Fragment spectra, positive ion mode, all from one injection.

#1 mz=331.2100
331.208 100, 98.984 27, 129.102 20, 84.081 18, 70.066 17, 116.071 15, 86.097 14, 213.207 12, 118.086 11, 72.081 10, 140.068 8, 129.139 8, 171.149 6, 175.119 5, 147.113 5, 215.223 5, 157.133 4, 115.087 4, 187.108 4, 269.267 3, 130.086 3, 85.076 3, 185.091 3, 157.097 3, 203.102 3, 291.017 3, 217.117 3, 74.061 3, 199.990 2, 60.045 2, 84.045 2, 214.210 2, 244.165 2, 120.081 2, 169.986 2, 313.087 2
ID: Small ions: 147.113 C6H15N2O2+, 129.139 C7H17N2+, 120.081 C8H10N+, 118.086 C5H12NO2+, 116.071 C5H10NO2+, 115.087 C5H11N2O+, 86.097 C5H12N+, 85.076 C4H9N2+, 84.081 C5H10N+, 84.045 C4H6NO+, 74.061 C3H8NO+, 72.081 C4H10N+, 70.066 C4H8N+, 60.045 C2H6NO+. Possible markers: 86.097 (leucine or isoleucine immonium), 84.081 (lysine or pipecolate immonium), 70.066 (proline immonium). Retention 0.9 min.

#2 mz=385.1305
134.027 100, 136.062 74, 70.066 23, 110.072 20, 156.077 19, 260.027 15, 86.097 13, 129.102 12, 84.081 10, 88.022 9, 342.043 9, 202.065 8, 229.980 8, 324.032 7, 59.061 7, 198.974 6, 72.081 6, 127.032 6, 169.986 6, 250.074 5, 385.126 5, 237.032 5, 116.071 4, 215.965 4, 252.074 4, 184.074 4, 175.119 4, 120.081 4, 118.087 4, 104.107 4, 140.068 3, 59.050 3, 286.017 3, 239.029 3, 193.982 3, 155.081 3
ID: Likely S-adenosylhomocysteine, Nc1ncnc2c1ncn2C1OC(CSCCC(N)C(=O)O)C(O)C1O or a close isomer (C14H20N6O5S, [M+H]+). Retention 0.9 min.
Candidates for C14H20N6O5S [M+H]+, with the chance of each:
  0.31 S-adenosylhomocysteine, Nc1ncnc2c1ncn2C1OC(CSCCC(N)C(=O)O)C(O)C1O
  0.69 something else
Peak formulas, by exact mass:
  59.061 C2H7N2+
  70.066 C4H8N+
  72.081 C4H10N+
  84.081 C5H10N+
  86.097 C5H12N+
  88.022 C3H6NS+
  110.072 C5H8N3+
  116.071 C5H10NO2+
  127.032 C5H7N2S+
  129.102 C6H13N2O+
  134.027 C4H8NO2S+
  156.077 C6H10N3O2+
  175.119 C6H15N4O2+
  202.065 C7H12N3O2S+ (C7H9N3O3 lost)
  252.074 C9H10N5O4+ (C5H11NOS lost)
  385.126 precursor

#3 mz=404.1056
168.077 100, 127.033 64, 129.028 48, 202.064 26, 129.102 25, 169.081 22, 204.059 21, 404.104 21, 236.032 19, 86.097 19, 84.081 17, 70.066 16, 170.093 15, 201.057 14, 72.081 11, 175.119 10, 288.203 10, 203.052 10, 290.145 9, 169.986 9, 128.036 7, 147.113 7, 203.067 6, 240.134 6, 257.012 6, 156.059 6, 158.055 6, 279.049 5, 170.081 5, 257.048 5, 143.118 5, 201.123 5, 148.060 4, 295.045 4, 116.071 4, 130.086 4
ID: Small ions: 170.093 C7H12N3O2+, 168.077 C7H10N3O2+, 147.113 C6H15N2O2+, 86.097 C5H12N+, 84.081 C5H10N+, 72.081 C4H10N+, 70.066 C4H8N+. Possible markers: 86.097 (leucine or isoleucine immonium), 84.081 (lysine or pipecolate immonium), 70.066 (proline immonium). Ranked ion formulas (unconfirmed): C14H22N5O5S2+ (90% of fragment height). Retention 0.9 min.

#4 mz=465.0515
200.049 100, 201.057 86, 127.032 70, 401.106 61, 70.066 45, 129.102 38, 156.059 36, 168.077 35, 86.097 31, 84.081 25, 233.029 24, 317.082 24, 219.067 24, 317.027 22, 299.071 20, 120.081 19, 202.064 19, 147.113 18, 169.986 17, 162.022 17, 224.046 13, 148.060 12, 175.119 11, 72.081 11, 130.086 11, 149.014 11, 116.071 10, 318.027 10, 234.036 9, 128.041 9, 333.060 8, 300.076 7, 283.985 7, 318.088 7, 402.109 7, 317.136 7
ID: Small ions: 168.077 C7H10N3O2+, 147.113 C6H15N2O2+, 130.086 C6H12NO2+, 129.102 C6H13N2O+, 120.081 C8H10N+, 116.071 C5H10NO2+, 86.097 C5H12N+, 84.081 C5H10N+, 72.081 C4H10N+, 70.066 C4H8N+. Possible markers: 120.081 (phenylalanine immonium), 86.097 (leucine or isoleucine immonium), 84.081 (lysine or pipecolate immonium). Retention 0.9 min.

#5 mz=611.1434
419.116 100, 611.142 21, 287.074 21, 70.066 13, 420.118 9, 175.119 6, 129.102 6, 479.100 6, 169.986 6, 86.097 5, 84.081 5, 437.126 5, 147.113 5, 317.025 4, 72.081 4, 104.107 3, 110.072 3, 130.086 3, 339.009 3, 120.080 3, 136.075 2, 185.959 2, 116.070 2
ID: Small ions: 129.102 C6H13N2O+, 86.097 C5H12N+, 70.066 C4H8N+. Retention 0.9 min.

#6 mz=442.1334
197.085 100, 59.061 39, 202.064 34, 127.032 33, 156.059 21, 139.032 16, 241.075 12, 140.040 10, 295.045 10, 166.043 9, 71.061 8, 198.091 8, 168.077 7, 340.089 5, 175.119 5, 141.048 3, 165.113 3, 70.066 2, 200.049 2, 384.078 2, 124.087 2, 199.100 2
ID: Best ion formula, uncertain: C16H24N7O4S2+. This ion alone may not settle the call. Retention 0.9 min.
Peak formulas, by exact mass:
  59.061 C2H7N2+
  71.061 C3H7N2+
  127.032 C5H7N2S+
  139.032 C6H7N2S+
  140.040 C6H8N2S+•
  156.059 C6H10N3S+
  166.043 C7H8N3S+
  168.077 C7H10N3O2+
  175.119 C6H15N4O2+
  202.064 C7H12N3O2S+
  295.045 C10H11N6OS2+ (C6H13NO3 lost)
  340.089 C13H18N5O2S2+ (C3H6N2O2 lost)

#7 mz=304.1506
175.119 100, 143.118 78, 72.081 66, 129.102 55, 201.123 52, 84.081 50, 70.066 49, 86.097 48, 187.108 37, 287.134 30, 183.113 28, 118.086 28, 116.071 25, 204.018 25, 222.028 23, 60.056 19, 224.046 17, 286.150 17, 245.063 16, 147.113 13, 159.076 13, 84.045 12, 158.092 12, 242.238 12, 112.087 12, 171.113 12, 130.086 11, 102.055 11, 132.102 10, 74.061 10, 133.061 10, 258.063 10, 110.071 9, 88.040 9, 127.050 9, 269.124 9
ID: Likely formula C12H21N3O6 ([M+H]+, ion C12H22N3O6+). Retention 0.9 min.
Peak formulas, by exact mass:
  70.066 C4H8N+
  72.081 C4H10N+
  74.061 C3H8NO+
  84.045 C4H6NO+
  84.081 C5H10N+
  86.097 C5H12N+
  88.040 C3H6NO2+
  102.055 C4H8NO2+
  110.071 C5H8N3+ (C7H14O6 lost)
  112.087 C5H10N3+ (C7H12O6 lost)
  116.071 C5H10NO2+ (C7H12N2O4 lost)
  118.086 C5H12NO2+ (C7H10N2O4 lost)
  127.050 C5H7N2O2+ (C7H15NO4 lost)
  129.102 C6H13N2O+ (C6H9NO5 lost)
  130.086 C6H12NO2+ (C6H10N2O4 lost)
  132.102 C6H14NO2+ (C6H8N2O4 lost)
  133.061 C4H9N2O3+ (C8H13NO3 lost)
  143.118 C7H15N2O+ (C5H7NO5 lost)
  147.113 C6H15N2O2+ (C6H7NO4 lost)
  158.092 C6H12N3O2+ (C6H10O4 lost)
  159.076 C6H11N2O3+ (C6H11NO3 lost)
  171.113 C8H15N2O2+ (C4H7NO4 lost)
  183.113 C9H15N2O2+ (C3H7NO4 lost)
  187.108 C8H15N2O3+ (C4H7NO3 lost)
  201.123 C9H17N2O3+ (C3H5NO3 lost)

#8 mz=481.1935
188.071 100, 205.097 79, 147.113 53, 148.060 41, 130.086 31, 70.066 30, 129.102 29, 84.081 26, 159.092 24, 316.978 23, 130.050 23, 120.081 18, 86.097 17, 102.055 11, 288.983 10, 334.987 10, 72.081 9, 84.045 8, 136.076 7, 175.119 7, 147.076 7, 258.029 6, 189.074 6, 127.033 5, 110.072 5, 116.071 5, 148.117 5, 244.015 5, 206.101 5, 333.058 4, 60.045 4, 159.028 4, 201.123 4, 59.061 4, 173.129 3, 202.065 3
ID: Small ions: 159.092 C10H11N2+, 147.113 C6H15N2O2+, 147.076 C5H11N2O3+, 136.076 C8H10NO+, 130.050 C5H8NO3+, 129.102 C6H13N2O+, 120.081 C8H10N+, 116.071 C5H10NO2+, 110.072 C5H8N3+, 102.055 C4H8NO2+, 86.097 C5H12N+, 84.081 C5H10N+, 84.045 C4H6NO+, 72.081 C4H10N+, 70.066 C4H8N+. Possible markers: 159.092 (tryptophan immonium), 120.081 (phenylalanine immonium), 86.097 (leucine or isoleucine immonium). Retention 0.9 min.

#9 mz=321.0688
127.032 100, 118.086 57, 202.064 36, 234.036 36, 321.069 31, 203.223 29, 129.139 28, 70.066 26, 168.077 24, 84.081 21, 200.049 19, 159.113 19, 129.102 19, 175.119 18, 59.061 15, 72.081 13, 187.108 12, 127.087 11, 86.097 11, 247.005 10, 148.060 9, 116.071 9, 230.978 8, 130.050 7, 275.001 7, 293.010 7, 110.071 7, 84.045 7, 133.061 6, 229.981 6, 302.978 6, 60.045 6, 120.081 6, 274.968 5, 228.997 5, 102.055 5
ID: Best ion formula, uncertain: C10H17N4O4S2+. Retention 0.9 min.
Candidates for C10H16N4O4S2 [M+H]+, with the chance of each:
  0.11 NC(CSSCC(NCc1cnc[nH]1)C(=O)O)C(=O)O (in silico)
  0.89 something else
Peak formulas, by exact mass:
  59.061 C2H7N2+
  60.045 C2H6NO+
  70.066 C4H8N+
  72.081 C4H10N+
  84.045 C4H6NO+
  84.081 C5H10N+
  86.097 C5H12N+
  102.055 C4H8NO2+
  110.071 C5H8N3+
  116.071 C5H10NO2+
  118.086 C5H12NO2+
  120.081 C8H10N+
  127.032 C5H7N2S+ (C5H10N2O4S lost)
  127.087 C6H11N2O+ (C4H6N2O3S2 lost)
  129.102 C6H13N2O+ (C4H4N2O3S2 lost)
  129.139 C7H17N2+ (C3N2O4S2 lost)
  130.050 C5H8NO3+ (C5H9N3OS2 lost)
  133.061 C4H9N2O3+ (C6H8N2OS2 lost)
  148.060 C5H10NO4+ (C5H7N3S2 lost)
  159.113 C7H15N2O2+ (C3H2N2O2S2 lost)
  168.077 C7H10N3O2+ (C3H7NO2S2 lost)
  175.119 C6H15N4O2+ (C4H2O2S2 lost)
  187.108 C8H15N2O3+ (C2H2N2OS2 lost)
  200.049 C7H10N3O2S+ (C3H7NO2S lost)
  202.064 C7H12N3O2S+ (C3H5NO2S lost)
  230.978 C8H7O4S2+ (C2H10N4 lost)
  234.036 C7H12N3O2S2+ (C3H5NO2 lost)
  321.069 precursor

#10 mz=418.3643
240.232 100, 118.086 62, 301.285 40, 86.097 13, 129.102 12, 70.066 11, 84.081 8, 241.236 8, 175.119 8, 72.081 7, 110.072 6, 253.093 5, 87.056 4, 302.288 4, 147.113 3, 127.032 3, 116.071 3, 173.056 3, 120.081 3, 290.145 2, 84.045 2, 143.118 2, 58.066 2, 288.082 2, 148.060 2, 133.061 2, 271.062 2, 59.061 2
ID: Small ions: 129.102 C6H13N2O+, 118.086 C5H12NO2+, 110.072 C5H8N3+, 86.097 C5H12N+, 84.081 C5H10N+, 72.081 C4H10N+, 70.066 C4H8N+. Ranked ion formulas (unconfirmed): C22H48N3O4+ (80% of fragment height). Retention 0.9 min.

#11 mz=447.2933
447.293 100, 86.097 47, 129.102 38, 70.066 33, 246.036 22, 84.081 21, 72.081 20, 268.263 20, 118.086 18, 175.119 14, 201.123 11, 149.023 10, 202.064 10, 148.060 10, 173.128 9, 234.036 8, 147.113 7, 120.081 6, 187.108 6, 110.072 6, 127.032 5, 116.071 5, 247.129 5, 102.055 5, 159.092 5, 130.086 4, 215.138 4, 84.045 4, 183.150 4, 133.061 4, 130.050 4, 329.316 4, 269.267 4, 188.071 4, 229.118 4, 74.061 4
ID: Small ions: 159.092 C10H11N2+, 147.113 C6H15N2O2+, 130.086 C6H12NO2+, 130.050 C5H8NO3+, 129.102 C6H13N2O+, 120.081 C8H10N+, 118.086 C5H12NO2+, 116.071 C5H10NO2+, 110.072 C5H8N3+, 102.055 C4H8NO2+, 86.097 C5H12N+, 84.081 C5H10N+, 84.045 C4H6NO+, 74.061 C3H8NO+, 72.081 C4H10N+, 70.066 C4H8N+. Possible markers: 86.097 (leucine or isoleucine immonium), 84.081 (lysine or pipecolate immonium), 70.066 (proline immonium). Retention 0.9 min.

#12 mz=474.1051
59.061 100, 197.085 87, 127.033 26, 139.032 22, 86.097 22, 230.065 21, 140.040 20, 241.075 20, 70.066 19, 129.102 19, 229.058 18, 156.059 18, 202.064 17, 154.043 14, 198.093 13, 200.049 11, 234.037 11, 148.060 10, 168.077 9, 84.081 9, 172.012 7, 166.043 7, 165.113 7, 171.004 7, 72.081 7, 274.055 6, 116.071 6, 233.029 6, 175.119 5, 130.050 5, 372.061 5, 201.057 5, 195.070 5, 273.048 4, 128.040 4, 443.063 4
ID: Best ion formula, uncertain: C16H24N7O4S3+. This ion alone may not settle the call. Retention 0.9 min.
Peak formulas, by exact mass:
  59.061 C2H7N2+
  70.066 C4H8N+
  72.081 C4H10N+
  84.081 C5H10N+
  86.097 C5H12N+
  116.071 C5H10NO2+
  127.033 C5H7N2S+
  129.102 C6H13N2O+
  130.050 C5H8NO3+
  139.032 C6H7N2S+
  140.040 C6H8N2S+•
  148.060 C5H10NO4+
  154.043 C6H8N3S+
  156.059 C6H10N3S+
  166.043 C7H8N3S+
  168.077 C7H10N3O2+
  171.004 C6H7N2S2+
  175.119 C6H15N4O2+
  198.093 C8H14N4S+•
  200.049 C7H10N3O2S+
  202.064 C7H12N3O2S+
  230.065 C8H14N4S2+•
  234.037 C7H12N3O2S2+
  241.075 C9H13N4O2S+
  273.048 C9H13N4O2S2+
  372.061 C13H18N5O2S3+ (C3H6N2O2 lost)
  443.063 C15H19N6O4S3+ (CH5N lost)

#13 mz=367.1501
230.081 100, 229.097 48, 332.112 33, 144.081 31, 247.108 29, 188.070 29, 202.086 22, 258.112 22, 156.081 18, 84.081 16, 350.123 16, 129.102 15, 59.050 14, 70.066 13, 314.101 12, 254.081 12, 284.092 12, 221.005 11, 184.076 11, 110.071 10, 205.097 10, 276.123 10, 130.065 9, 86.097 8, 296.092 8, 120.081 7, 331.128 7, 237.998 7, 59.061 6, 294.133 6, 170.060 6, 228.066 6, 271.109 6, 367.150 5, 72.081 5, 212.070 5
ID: Likely 1-beta-D-Glucopyranosyl-L-tryptophan, NC(Cc1cn(C2OC(CO)C(O)C(O)C2O)c2ccccc12)C(=O)O or a close isomer (C17H22N2O7, [M+H]+). Retention 0.9 min.
Candidates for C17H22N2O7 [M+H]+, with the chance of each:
  0.30 Tryptophan 2-C-mannoside, NC(Cc1c(C2OC(CO)C(O)C(O)C2O)[nH]c2ccccc12)C(=O)O
  0.12 O=C(O)C1Cc2c([nH]c3ccccc23)C(C(O)C(O)C(O)C(O)CO)N1
  0.10 1-beta-D-Glucopyranosyl-L-tryptophan, NC(Cc1cn(C2OC(CO)C(O)C(O)C2O)c2ccccc12)C(=O)O
  0.48 something else
Peak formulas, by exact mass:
  59.050 C3H7O+
  59.061 C2H7N2+
  70.066 C4H8N+
  72.081 C4H10N+
  84.081 C5H10N+
  86.097 C5H12N+
  120.081 C8H10N+
  129.102 C6H13N2O+
  130.065 C9H8N+
  144.081 C10H10N+
  156.081 C11H10N+
  170.060 C11H8NO+ (C6H15NO6 lost)
  184.076 C12H10NO+ (C5H13NO6 lost)
  188.070 C11H10NO2+ (C6H13NO5 lost)
  202.086 C12H12NO2+ (C5H11NO5 lost)
  205.097 C11H13N2O2+ (C6H10O5 lost)
  229.097 C13H13N2O2+ (C4H10O5 lost)
  230.081 C13H12NO3+ (C4H11NO4 lost)
  247.108 C13H15N2O3+ (C4H8O4 lost)
  254.081 C15H12NO3+ (C2H11NO4 lost)
  258.112 C15H16NO3+ (C2H7NO4 lost)
  271.109 C15H15N2O3+ (C2H8O4 lost)
  276.123 C15H18NO4+ (C2H5NO3 lost)
  284.092 C16H14NO4+ (CH9NO3 lost)
  294.133 C15H20NO5+ (C2H3NO2 lost)
  296.092 C17H14NO4+ (H9NO3 lost)
  332.112 C17H18NO6+ (H2O + NH3 lost)
  367.150 precursor

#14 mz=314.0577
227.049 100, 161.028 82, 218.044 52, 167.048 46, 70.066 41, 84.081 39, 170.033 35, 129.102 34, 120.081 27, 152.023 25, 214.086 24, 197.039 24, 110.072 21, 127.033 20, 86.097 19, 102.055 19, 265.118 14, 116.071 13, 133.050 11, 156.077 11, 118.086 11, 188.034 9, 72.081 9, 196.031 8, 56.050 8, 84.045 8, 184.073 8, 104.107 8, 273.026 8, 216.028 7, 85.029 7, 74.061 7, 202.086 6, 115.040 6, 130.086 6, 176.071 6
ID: Small ions: 156.077 C6H10N3O2+, 110.072 C5H8N3+, 104.107 C5H14NO+, 102.055 C4H8NO2+, 86.097 C5H12N+, 85.029 C4H5O2+, 84.081 C5H10N+, 84.045 C4H6NO+, 74.061 C3H8NO+, 72.081 C4H10N+, 70.066 C4H8N+, 56.050 C3H6N+. Possible markers: 110.072 (histidine immonium), 84.081 (lysine or pipecolate immonium), 70.066 (proline immonium). Retention 0.9 min.

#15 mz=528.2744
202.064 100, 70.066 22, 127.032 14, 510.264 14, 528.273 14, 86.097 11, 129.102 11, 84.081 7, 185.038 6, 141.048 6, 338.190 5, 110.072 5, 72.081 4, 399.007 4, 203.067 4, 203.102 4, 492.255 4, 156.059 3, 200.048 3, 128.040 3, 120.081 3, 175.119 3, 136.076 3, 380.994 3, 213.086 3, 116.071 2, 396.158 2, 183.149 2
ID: Small ions: 129.102 C6H13N2O+, 110.072 C5H8N3+, 86.097 C5H12N+, 84.081 C5H10N+, 70.066 C4H8N+. Possible markers: 70.066 (proline immonium). Ranked ion formulas (unconfirmed): C25H42N3O7S+ (90% of fragment height). Retention 0.9 min.

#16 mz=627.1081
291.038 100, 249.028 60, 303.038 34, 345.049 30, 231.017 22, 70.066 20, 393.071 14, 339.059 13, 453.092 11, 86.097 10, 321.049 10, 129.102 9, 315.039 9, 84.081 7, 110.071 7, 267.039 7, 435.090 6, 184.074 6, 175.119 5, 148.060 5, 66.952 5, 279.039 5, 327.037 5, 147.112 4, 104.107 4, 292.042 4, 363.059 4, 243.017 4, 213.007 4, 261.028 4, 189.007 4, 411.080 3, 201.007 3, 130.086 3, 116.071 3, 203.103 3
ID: Small ions: 129.102 C6H13N2O+, 110.071 C5H8N3+, 86.097 C5H12N+, 84.081 C5H10N+, 70.066 C4H8N+. Possible markers: 70.066 (proline immonium). Retention 0.9 min.

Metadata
Organism or sample type: Bathymodiolus azoricus
Acquired on: Q Exactive
Preparation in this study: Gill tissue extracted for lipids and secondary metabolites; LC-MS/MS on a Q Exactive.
Material: gill tissue
Data set: Bathymodiolus comp
MassIVE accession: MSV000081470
